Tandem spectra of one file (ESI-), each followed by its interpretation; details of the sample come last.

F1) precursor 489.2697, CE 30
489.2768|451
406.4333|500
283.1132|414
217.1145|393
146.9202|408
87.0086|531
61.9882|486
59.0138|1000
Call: Best ion formula, uncertain: C24H41O10-. This ion alone may not settle the call. Much of the strong signal is not assigned to this ion. The spectrum may be mixed. tR 128 s.

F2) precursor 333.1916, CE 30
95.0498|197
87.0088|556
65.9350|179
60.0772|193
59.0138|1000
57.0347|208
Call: Composition C16H29O7-; not identified further. This scan alone may not settle the call. Estimated probability 0.92. The spectrum may be mixed. tR 128 s.
Peak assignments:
95.0498 C6H7O-
87.0088 C3H3O3-
59.0138 C2H3O2-
57.0347 C3H5O-

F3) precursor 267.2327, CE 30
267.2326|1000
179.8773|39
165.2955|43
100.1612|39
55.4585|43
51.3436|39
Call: Best ion formula, uncertain: C17H31O2-. This scan alone may not settle the call. tR 128 s.

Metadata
Source: Caenorhabditis elegans
MS platform: Thermo Orbitrap ID-X Tribrid
Study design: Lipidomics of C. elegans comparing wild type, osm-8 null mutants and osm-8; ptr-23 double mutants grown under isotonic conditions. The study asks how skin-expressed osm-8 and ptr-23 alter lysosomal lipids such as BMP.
Sample metadata: medium: NGM plates with OP50, 51 mM NaCl; method: negative mode lipidomics, C18; genotype: wild type; material: whole worms (day 1 adults); time: day 1 adult
Data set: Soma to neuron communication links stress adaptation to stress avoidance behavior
